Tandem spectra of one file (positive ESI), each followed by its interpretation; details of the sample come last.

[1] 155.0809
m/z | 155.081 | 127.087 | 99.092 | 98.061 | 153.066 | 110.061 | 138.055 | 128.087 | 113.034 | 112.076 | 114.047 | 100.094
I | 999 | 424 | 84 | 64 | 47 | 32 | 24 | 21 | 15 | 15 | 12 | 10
annotation | C7H11N2O2+ (precursor) | C6H11N2O+ (loss of CO) | C5H11N2+ (loss of C2O2) | - | - | - | C7H8NO2+ (loss of NH3) | - | - | - | - | -
Interpretation: [M+H]+ of C7H10N2O2; probably Cyclo-prolylglycine, O=C1NCC(=O)N2CCCC12 or a near isomer. Confidence 0.87. RT = 2.1 min.
Ranked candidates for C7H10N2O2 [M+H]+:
- Cyclo-prolylglycine, O=C1NCC(=O)N2CCCC12: 87%
- 1-prop-2-enylpiperazine-2,5-dione, C=CCN1CC(=O)NCC1=O: 4%
- not listed: 9%

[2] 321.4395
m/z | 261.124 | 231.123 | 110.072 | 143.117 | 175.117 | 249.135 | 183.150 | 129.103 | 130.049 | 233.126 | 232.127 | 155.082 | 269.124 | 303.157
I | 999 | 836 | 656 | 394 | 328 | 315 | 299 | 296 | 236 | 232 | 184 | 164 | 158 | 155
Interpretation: No confident match or formula. RT = 2.0 min

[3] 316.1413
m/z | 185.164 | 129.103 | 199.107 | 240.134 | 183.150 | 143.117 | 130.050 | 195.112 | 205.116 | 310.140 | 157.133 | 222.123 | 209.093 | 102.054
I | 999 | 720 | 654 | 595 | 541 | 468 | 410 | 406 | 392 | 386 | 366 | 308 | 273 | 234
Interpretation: By mass alone: 157.133 C8H17N2O+, 129.103 C6H13N2O+. Candidate ion formulas, none certain: C13H23N3O4P+, score 0.11. RT = 1.9 min

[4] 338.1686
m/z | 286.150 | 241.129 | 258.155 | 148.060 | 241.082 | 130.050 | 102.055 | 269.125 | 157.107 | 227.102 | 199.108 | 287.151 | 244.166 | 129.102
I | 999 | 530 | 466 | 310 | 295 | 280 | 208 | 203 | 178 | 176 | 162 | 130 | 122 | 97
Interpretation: By mass alone: 157.107 C6H13N4O+, 130.050 C5H8NO3+, 129.102 C6H13N2O+, 102.055 C4H8NO2+. RT = 2.2 min

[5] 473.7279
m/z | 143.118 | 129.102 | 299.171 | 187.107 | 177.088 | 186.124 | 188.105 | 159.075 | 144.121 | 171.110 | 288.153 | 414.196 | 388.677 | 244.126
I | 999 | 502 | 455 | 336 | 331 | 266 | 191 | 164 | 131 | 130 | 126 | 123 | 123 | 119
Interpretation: By mass alone: 159.075 C6H11N2O3+, 143.118 C7H15N2O+. RT = 2.0 min

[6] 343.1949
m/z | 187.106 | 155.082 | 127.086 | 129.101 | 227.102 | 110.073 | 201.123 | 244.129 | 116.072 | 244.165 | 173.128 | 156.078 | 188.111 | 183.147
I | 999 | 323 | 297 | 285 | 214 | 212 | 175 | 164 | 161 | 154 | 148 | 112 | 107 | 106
annotation | C8H15N2O3+ (loss of C7H12N2O2) | C7H11N2O2+ (loss of C8H16N2O3) | C6H11N2O+ | C6H13N2O+ | C10H15N2O4+ (loss of C5H12N2O) | - | C9H17N2O3+ (loss of C6H10N2O2) | C10H18N3O4+ (loss of C5H9NO) | - | C11H22N3O3+ (loss of C4H5NO2) | C8H17N2O2+ (loss of C7H10N2O3) | - | - | -
Interpretation: Likely formula C15H26N4O5 ([M+H]+, ion C15H27N4O5+). This scan alone may not settle the call. Confidence 0.88. RT = 2.1 min.
Ranked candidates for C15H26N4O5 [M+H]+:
- CC(NC(=O)C1CCCN1C(=O)CNC(=O)C(N)C(C)C)C(=O)O (in silico): 10%
- not listed: 90%

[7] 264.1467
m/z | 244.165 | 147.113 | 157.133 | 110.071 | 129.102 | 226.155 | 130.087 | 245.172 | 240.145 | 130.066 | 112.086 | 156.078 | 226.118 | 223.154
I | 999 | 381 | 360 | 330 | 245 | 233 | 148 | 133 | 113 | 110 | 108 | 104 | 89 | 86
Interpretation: By mass alone: 147.113 C6H15N2O2+, 130.087 C6H12NO2+, 129.102 C6H13N2O+, 112.086 C5H10N3+. RT = 2.0 min

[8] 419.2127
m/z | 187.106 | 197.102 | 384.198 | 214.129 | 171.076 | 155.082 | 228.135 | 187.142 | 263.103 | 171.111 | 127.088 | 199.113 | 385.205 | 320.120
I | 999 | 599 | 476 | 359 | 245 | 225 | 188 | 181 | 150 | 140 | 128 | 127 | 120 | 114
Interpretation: By mass alone: 171.076 C7H11N2O3+. RT = 2.0 min

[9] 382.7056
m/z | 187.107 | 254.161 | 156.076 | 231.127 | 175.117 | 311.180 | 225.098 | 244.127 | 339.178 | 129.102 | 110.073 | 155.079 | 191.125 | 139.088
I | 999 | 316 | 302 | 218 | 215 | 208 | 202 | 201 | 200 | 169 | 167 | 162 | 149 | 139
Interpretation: By mass alone: 156.076 C6H10N3O2+, 129.102 C6H13N2O+. RT = 2.1 min

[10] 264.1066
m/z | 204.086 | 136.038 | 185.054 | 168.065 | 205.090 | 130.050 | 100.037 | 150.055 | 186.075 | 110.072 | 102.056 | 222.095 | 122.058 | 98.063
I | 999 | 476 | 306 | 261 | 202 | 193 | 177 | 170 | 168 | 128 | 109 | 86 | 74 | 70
annotation | C8H14NO5+ (loss of C2H4O2) | C7H6NO2+ (loss of C3H12O5) | - | C8H10NO3+ (loss of C2H8O4) | - | C5H8NO3+ (loss of C5H10O4) | - | - | C8H12NO4+ (loss of C2H6O3) | - | - | - | - | -
Interpretation: Likely formula C10H17NO7 ([M+H]+, ion C10H18NO7+). This scan alone may not settle the call. Confidence 0.81. RT = 1.4 min

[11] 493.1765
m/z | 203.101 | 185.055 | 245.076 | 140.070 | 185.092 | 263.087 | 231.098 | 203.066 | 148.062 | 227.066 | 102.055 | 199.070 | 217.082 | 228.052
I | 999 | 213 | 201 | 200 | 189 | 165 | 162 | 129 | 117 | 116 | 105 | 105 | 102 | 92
annotation | C8H15N2O4+ | C7H9N2O4+ | C9H13N2O6+ | C7H10NO2+ | C8H13N2O3+ | C9H15N2O7+ | C9H15N2O5+ | C7H11N2O5+ | C8H8N2O+• | C9H11N2O5+ | C4H8NO2+ | C8H11N2O4+ | C8H13N2O5+ | -
Interpretation: Likely formula C18H28N4O12 ([M+H]+, ion C18H29N4O12+). Confidence 0.90. RT = 1.4 min.
Ranked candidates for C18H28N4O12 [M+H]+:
- CC(O)C(N)C(=O)NC(CCC(=O)O)C(=O)NC(CC(=O)O)C(=O)NC(CCC(=O)O)C(=O)O (in silico): 12%
- not listed: 88%

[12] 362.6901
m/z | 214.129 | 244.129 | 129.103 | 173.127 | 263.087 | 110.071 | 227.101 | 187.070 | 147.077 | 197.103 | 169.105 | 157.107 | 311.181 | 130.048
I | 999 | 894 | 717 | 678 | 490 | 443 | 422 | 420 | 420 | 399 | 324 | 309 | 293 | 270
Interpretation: By mass alone: 129.103 C6H13N2O+. RT = 1.6 min

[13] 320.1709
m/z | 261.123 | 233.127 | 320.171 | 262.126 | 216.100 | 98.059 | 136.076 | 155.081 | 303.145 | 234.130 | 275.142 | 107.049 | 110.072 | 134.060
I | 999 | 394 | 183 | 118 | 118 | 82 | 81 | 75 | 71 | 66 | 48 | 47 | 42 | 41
annotation | C14H17N2O3+ (loss of CH5N3) | C13H17N2O2+ (loss of C2H5N3O) | C15H22N5O3+ (precursor) | - | C13H14NO2+ (loss of C2H8N4O) | C5H8NO+ | C8H10NO+ (loss of C7H12N4O2) | C7H11N2O2+ (loss of C8H11N3O) | C15H19N4O3+ (loss of NH3) | - | - | C7H7O+ | C5H8N3+ | C8H8NO+ (loss of C7H14N4O2)
Interpretation: [M+H]+ of C15H21N5O3; a weak lead is N=C(N)NCCCC1NC(=O)C(Cc2ccc(O)cc2)NC1=O or something close to it. Confidence 0.66. RT = 1.8 min.
Ranked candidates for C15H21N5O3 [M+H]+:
- N=C(N)NCCCC1NC(=O)C(Cc2ccc(O)cc2)NC1=O: 66%
- not listed: 34%

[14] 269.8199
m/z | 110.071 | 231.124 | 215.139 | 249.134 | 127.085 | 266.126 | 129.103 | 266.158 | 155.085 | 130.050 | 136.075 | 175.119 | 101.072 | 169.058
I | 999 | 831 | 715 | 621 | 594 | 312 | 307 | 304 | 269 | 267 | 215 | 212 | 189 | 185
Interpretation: No annotation. RT = 2.0 min

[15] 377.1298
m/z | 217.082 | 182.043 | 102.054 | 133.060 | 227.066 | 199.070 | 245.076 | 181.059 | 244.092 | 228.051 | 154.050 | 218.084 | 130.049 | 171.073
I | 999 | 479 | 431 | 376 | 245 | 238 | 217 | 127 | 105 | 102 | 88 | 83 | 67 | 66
annotation | C8H13N2O5+ (loss of C5H8N2O4) | C8H8NO4+ (loss of C5H13N3O5) | C4H8NO2+ | C4H9N2O3+ | C9H11N2O5+ (loss of C4H10N2O4) | C8H11N2O4+ (loss of C5H10N2O5) | C9H13N2O6+ (loss of C4H8N2O3) | C8H9N2O3+ (loss of C5H12N2O6) | C9H14N3O5+ (loss of C4H7NO4) | C9H10NO6+ (loss of C4H11N3O3) | C7H8NO3+ | - | C5H8NO3+ | -
Interpretation: [M+H]+ of C13H20N4O9; a weak lead is Asp-Glu-Asn, NC(=O)CC(NC(=O)C(CCC(=O)O)NC(=O)C(N)CC(=O)O)C(=O)O or something close to it. Confidence 0.64. RT = 1.7 min.
Ranked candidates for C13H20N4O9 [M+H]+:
- Asp-Glu-Asn, NC(=O)CC(NC(=O)C(CCC(=O)O)NC(=O)C(N)CC(=O)O)C(=O)O: 64%
- not listed: 36%

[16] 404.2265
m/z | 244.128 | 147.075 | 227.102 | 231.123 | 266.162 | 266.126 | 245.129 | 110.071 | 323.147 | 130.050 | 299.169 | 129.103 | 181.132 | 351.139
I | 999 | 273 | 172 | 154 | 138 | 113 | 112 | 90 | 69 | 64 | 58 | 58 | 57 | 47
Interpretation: By mass alone: 147.075 C5H11N2O3+, 129.103 C6H13N2O+, 110.071 C5H8N3+. RT = 2.0 min

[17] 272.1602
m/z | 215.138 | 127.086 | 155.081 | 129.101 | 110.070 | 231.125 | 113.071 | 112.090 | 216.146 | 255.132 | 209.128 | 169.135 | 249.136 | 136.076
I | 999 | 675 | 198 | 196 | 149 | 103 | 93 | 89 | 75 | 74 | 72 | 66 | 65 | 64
annotation | C10H19N2O3+ (loss of C2H3NO) | C6H11N2O+ (loss of C6H11NO3) | C7H11N2O2+ (loss of C5H11NO2) | - | C5H8N3+ (loss of C7H14O4) | - | C5H9N2O+ (loss of C7H13NO3) | - | - | C12H19N2O4+ (loss of NH3) | C11H17N2O2+ (loss of CH5NO2) | - | - | C8H10NO+ (loss of C4H12N2O3)
Interpretation: [M+H]+ of C12H21N3O4; a weak lead is Gly-Pro-Val, CC(C)C(NC(=O)C1CCCN1C(=O)CN)C(=O)O or something close to it. Confidence 0.62. RT = 1.9 min.
Ranked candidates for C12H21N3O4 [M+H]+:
- Gly-Pro-Val, CC(C)C(NC(=O)C1CCCN1C(=O)CN)C(=O)O: 62%
- not listed: 38%

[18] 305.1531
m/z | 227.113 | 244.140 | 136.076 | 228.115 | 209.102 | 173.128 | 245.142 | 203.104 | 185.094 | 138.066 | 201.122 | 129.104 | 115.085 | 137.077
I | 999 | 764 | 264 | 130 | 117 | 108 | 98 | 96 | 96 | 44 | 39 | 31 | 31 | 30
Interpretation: By mass alone: 173.128 C8H17N2O2+. RT = 1.8 min

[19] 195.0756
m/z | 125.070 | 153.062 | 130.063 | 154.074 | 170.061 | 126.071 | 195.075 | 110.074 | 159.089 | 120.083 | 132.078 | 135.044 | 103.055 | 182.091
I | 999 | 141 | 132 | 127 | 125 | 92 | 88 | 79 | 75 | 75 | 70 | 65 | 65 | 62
annotation | C6H9N2O+ (loss of C3H2O2) | - | - | C7H10N2O2+• | - | - | C9H11N2O3+ (precursor) | - | - | - | - | C8H7O2+ (loss of CH4N2O) | - | -
Interpretation: Likely formula C9H10N2O3 ([M+H]+, ion C9H11N2O3+). This scan alone may not settle the call. Confidence 0.78. RT = 2.0 min

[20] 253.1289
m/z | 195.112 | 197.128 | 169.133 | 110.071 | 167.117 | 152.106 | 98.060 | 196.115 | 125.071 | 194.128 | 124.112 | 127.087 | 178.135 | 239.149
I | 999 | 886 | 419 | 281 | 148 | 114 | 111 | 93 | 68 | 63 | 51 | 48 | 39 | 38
annotation | C10H15N2O2+ (loss of CH2N2O) | C10H17N2O2+ (loss of CN2O) | C9H17N2O+ (loss of C2N2O2) | C5H8N3+ (loss of C6H9NO3) | C9H15N2O+ (loss of C2H2N2O2) | C9H14NO+ (loss of C2H3N3O2) | C5H8NO+ (loss of C6H9N3O2) | - | C6H9N2O+ (loss of C5H8N2O2) | C10H16N3O+ (loss of CHNO2) | C8H14N+ (loss of C3H3N3O3) | C6H11N2O+ (loss of C5H6N2O2) | - | -
Interpretation: [M+H]+ of C11H16N4O3; a weak lead is Pro-His, O=C(O)C(Cc1cnc[nH]1)NC(=O)C1CCCN1 or something close to it. Likely class: Carboxylic acids and derivatives. Confidence 0.51. RT = 1.7 min.
Ranked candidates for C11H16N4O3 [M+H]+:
- Pro-His, O=C(O)C(Cc1cnc[nH]1)NC(=O)C1CCCN1: 39%
- Histidylproline, NC(Cc1c[nH]cn1)C(=O)N1CCCC1C(=O)O: 6%
- not listed: 55%

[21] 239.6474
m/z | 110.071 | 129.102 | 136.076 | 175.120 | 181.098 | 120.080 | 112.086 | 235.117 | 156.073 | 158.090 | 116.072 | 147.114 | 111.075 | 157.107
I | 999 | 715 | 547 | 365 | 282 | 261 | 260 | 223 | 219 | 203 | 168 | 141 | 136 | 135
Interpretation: Unknown. RT = 1.6 min

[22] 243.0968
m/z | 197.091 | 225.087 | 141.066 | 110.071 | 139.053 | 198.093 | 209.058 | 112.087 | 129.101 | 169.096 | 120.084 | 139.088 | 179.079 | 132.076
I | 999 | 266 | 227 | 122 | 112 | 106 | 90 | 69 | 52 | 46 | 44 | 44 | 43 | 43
annotation | C9H13N2O3+ (loss of CH2O2) | C10H13N2O4+ (loss of H2O) | C6H9N2O2+ (loss of C4H6O3) | - | - | - | - | - | C6H13N2O+ (loss of C4H2O4) | C8H13N2O2+ (loss of C2H2O3) | - | - | - | -
Interpretation: Likely formula C10H14N2O5 ([M+H]+, ion C10H15N2O5+). This scan alone may not settle the call. Confidence 0.89. RT = 1.9 min

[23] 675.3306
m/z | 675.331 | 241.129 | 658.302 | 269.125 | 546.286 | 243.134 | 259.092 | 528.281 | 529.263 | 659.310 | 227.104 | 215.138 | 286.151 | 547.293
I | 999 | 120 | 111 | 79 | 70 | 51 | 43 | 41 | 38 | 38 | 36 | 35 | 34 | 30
annotation | C27H47N8O12+ (precursor) | C10H17N4O3+ | C27H44N7O12+ (loss of NH3) | - | C22H40N7O9+ (loss of C5H7NO3) | - | - | - | - | C27H45N7O12+• | C11H11N6+ | C10H19N2O3+ | C11H20N5O4+ | -
Interpretation: Likely formula C27H46N8O12 ([M+H]+, ion C27H47N8O12+). Likely class: Polypeptides. Confidence 0.87. RT = 2.2 min.
Ranked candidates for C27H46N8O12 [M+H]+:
- CC(C)CC(NC(=O)C(CCC(=O)O)NC(=O)C(N)CCCN=C(N)N)C(=O)NC(CCC(=O)O)C(=O)NC(CCC(=O)O)C(=O)O: 16%
- CCC(C)C(NC(=O)C(CCC(=O)O)NC(=O)C(N)CCCNC(=N)N)C(=O)NC(CCC(=O)O)C(=O)NC(CCC(=O)O)C(=O)O (in silico): 5%
- not listed: 79%

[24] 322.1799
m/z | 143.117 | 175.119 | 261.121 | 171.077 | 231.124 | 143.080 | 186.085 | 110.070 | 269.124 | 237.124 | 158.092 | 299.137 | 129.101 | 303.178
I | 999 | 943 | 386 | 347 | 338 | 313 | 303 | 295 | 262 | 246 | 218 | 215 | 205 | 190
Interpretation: By mass alone: 158.092 C6H12N3O2+, 143.080 C6H11N2O2+. RT = 1.9 min

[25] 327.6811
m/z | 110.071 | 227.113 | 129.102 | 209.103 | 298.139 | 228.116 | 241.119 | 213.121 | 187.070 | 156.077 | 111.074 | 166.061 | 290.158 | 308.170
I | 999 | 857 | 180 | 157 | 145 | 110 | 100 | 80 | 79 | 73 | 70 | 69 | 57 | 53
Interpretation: By mass alone: 110.071 C5H8N3+. Often a marker: 110.071 (histidine immonium); isomers are possible. RT = 1.6 min

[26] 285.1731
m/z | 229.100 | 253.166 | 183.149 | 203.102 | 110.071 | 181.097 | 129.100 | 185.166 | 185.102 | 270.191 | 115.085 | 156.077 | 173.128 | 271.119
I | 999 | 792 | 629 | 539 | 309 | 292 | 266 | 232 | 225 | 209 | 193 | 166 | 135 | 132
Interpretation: By mass alone: 115.085 C5H11N2O+, 110.071 C5H8N3+. Often a marker: 110.071 (histidine immonium); isomers are possible. RT = 2.1 min

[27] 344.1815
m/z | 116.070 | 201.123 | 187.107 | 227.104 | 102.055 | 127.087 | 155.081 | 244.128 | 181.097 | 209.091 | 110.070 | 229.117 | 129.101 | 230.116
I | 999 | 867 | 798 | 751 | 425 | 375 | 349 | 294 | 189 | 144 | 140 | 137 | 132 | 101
annotation | C5H10NO2+ | C9H17N2O3+ (loss of C6H9NO3) | C8H15N2O3+ (loss of C7H11NO3) | C13H13N3O+• | C4H8NO2+ | C6H11N2O+ | C7H11N2O2+ (loss of C8H15NO4) | C10H18N3O4+ (loss of C5H8O2) | C9H13N2O2+ (loss of C6H13NO4) | C10H13N2O3+ (loss of C5H13NO3) | C5H8N3+ | C10H17N2O4+ (loss of C5H9NO2) | C6H13N2O+ | C14H16NO2+ (loss of CH10N2O4)
Interpretation: Best ion formula, uncertain: C15H26N3O6+. Confidence 0.87. RT = 2.2 min

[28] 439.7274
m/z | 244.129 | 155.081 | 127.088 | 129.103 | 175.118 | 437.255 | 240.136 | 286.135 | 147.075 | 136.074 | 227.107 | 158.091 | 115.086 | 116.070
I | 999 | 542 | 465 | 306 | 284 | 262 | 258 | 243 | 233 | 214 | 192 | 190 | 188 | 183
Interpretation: By mass alone: 155.081 C7H11N2O2+, 147.075 C5H11N2O3+, 129.103 C6H13N2O+, 116.070 C5H10NO2+, 115.086 C5H11N2O+. RT = 2.0 min

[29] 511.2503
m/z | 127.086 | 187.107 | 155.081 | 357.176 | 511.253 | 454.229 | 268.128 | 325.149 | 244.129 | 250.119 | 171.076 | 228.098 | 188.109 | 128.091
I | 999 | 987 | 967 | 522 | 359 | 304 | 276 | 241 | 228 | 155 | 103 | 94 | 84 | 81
annotation | C6H11N2O+ | C8H15N2O3+ | C7H11N2O2+ | C15H25N4O6+ (loss of C7H10N2O2) | C22H35N6O8+ (precursor) | C20H32N5O7+ (loss of C2H3NO) | C12H18N3O4+ | C14H21N4O5+ (loss of C8H14N2O3) | C10H18N3O4+ | - | C7H11N2O3+ | C9H14N3O4+ | - | -
Interpretation: [M+H]+ of C22H34N6O8; a weak lead is CC(NC(=O)C1CCCN1C(=O)CNC(=O)C1CC(O)CN1C(=O)C1CCCN1C(=O)CN)C(=O)O or something close to it. Likely class: Polypeptides. Confidence 0.57. RT = 1.8 min.
Ranked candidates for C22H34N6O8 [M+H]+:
- CC(NC(=O)C1CCCN1C(=O)CNC(=O)C1CC(O)CN1C(=O)C1CCCN1C(=O)CN)C(=O)O: 57%
- not listed: 43%

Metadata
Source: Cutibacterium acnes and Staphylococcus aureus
Acquired on: maXis
Sample: strain: KPA171202 and JE2; medium: BHI liquid medium; treatment: coculture; setting: anaerobic culture; method: C18 reversed phase, ESI positive, maXis Q-TOF; material: culture supernatant XAD16 extract
Project: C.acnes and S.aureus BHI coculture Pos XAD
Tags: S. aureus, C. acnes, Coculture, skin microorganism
